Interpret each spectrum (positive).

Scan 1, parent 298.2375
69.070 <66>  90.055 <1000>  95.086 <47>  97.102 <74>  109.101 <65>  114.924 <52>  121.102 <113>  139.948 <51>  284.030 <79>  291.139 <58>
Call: Tentatively the lipid FA 14:1 amide of alanine (C17H31NO3, [M+H]+). RT = 5.7 min.
Assigned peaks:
69.070 C5H9+
90.055 C3H8NO2+
95.086 C7H11+
97.102 C7H13+
109.101 C8H13+
121.102 C9H13+

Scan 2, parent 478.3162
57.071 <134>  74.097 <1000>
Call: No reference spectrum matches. Candidate ion formulas, none certain: C27H44NO6+ 0.48. Small ions: 74.097 C4H12N+. RT = 5.8 min

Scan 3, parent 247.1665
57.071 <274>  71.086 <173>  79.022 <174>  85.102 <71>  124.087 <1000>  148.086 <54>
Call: Composition C12H19N6+; not identified further. This scan alone may not settle the call. RT = 5.8 min.
Assigned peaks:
57.071 C4H9+
71.086 C5H11+
85.102 C6H13+
124.087 C6H10N3+
148.086 C8H10N3+ (loss of C4H9N3)

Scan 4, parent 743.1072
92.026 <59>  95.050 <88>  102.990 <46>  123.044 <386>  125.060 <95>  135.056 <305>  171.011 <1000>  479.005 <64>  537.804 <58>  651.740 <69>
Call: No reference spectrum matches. No confident formula. Small ions: 125.060 C7H9O2+, 123.044 C7H7O2+, 95.050 C6H7O+. RT = 5.9 min

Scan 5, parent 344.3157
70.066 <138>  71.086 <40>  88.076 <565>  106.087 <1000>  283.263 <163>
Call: [M+H]+ of C20H41NO3; probably N,N-bis(2-hydroxyethyl)hexadecanamide, CCCCCCCCCCCCCCCC(=O)N(CCO)CCO or a near isomer. RT = 5.9 min.
Structure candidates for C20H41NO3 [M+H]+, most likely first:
N,N-bis(2-hydroxyethyl)hexadecanamide, CCCCCCCCCCCCCCCC(=O)N(CCO)CCO 77%
none of these 23%
Assigned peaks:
70.066 C4H8N+
71.086 C5H11+
88.076 C4H10NO+
106.087 C4H12NO2+
283.263 C18H35O2+ (loss of C2H7NO)

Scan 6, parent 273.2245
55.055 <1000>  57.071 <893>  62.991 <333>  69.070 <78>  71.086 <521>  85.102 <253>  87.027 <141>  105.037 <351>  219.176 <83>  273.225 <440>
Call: C16H33OS+; most likely C16H32OS as [M+H]+. No structure assigned. RT = 6.0 min.
Assigned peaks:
55.055 C4H7+
57.071 C4H9+
62.991 CH3OS+
69.070 C5H9+
71.086 C5H11+
85.102 C6H13+
87.027 C4H7S+
105.037 C4H9OS+
273.225 C16H33OS+ precursor

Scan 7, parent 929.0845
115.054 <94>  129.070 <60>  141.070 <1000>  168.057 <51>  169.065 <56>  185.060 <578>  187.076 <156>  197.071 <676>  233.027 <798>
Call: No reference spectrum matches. No confident formula. Small ions: 141.070 C11H9+, 129.070 C10H9+, 115.054 C9H7+. RT = 6.0 min

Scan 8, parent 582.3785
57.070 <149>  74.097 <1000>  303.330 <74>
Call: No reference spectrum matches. Candidate ion formulas, none certain: C35H52NO6+ 0.54. Assuming C35H52NO6+: fragment formulas: 74.097 C4H12N+, 57.070 C4H9+. RT = 6.1 min

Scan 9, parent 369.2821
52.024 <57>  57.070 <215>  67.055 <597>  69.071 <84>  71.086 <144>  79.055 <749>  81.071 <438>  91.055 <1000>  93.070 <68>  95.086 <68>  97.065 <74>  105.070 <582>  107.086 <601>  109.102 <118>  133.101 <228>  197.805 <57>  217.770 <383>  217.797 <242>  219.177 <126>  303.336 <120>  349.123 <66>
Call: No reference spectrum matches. Candidate ion formulas, none certain: C22H41O2S+ 0.36. Small ions: 133.101 C10H13+, 107.086 C8H11+, 105.070 C8H9+, 97.065 C6H9O+, 95.086 C7H11+, 93.070 C7H9+, 91.055 C7H7+, 81.071 C6H9+, 79.055 C6H7+, 71.086 C5H11+. RT = 6.1 min

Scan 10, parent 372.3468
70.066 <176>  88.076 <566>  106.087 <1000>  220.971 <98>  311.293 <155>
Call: [M+H]+ of C22H45NO3; probably N,N-bis(2-hydroxyethyl)octadecanamide, CCCCCCCCCCCCCCCCCC(=O)N(CCO)CCO or a near isomer. Likely class: Fatty Acyls. RT = 6.2 min.
Structure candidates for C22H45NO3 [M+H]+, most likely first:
N,N-bis(2-hydroxyethyl)octadecanamide, CCCCCCCCCCCCCCCCCC(=O)N(CCO)CCO 76%
none of these 24%
Assigned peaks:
70.066 C4H8N+
88.076 C4H10NO+
106.087 C4H12NO2+

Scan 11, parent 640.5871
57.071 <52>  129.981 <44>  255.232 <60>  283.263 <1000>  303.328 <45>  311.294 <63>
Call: Composition C39H78NO5+; not identified further. RT = 6.2 min

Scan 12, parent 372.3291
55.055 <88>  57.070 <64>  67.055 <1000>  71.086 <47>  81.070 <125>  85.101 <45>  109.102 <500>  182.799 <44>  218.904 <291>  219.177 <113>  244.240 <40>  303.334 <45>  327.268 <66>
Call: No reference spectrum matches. Candidate ion formulas, none certain: C22H46NOS+ 0.15. Small ions: 109.102 C8H13+, 81.070 C6H9+, 67.055 C5H7+. RT = 6.3 min

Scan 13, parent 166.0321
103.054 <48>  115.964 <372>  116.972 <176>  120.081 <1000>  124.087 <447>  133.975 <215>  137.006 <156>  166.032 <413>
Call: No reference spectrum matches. No confident formula. RT = 6.3 min

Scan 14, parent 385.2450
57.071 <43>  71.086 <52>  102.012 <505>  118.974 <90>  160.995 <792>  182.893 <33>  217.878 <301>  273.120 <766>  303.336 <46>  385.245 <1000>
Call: C19H37N4S2+; most likely C19H36N4S2 as [M+H]+. No structure assigned. RT = 6.6 min.
Structure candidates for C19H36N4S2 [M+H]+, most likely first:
4,6-bis(octylsulfanyl)-1,3,5-triazin-2-amine, CCCCCCCCSc1nc(N)nc(SCCCCCCCC)n1 23%
6-(dioctylamino)-1H-1,3,5-triazine-2,4-dithione, CCCCCCCCN(CCCCCCCC)c1nc(=S)[nH]c(=S)[nH]1 9%
CCCCC(CC)CSc1nc(N)nc(SCC(CC)CCCC)n1 (in silico) 7%
6-[bis(2-ethylhexyl)amino]-1H-1,3,5-triazine-2,4-dithione, CCCCC(CC)CN(CC(CC)CCCC)c1nc(=S)[nH]c(=S)[nH]1 3%
none of these 58%
Assigned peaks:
57.071 C4H9+
71.086 C5H11+
118.974 C2H3N2S2+
273.120 C11H21N4S2+
385.245 C19H37N4S2+ precursor

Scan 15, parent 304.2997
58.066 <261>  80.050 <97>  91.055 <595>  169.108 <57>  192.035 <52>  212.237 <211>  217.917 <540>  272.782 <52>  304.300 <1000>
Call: Composition C21H38N+; not identified further. This scan alone may not settle the call. RT = 7.9 min.
Assigned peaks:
58.066 C3H8N+
80.050 C5H6N+
91.055 C7H7+
304.300 C21H38N+ precursor

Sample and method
Organisms in the study include: Botrytis cinerea, Bacillus subtilis
Instrument: Q Exactive HF
Preparation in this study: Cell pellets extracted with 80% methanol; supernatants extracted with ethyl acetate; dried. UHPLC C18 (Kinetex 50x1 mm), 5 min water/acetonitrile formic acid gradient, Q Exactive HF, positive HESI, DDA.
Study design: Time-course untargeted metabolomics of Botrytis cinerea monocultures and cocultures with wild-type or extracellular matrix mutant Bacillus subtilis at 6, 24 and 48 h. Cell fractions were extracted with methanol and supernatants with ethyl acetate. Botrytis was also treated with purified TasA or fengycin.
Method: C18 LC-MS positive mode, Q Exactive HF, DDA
Dataset: Botrytis-Bacillus - Interaction
Repository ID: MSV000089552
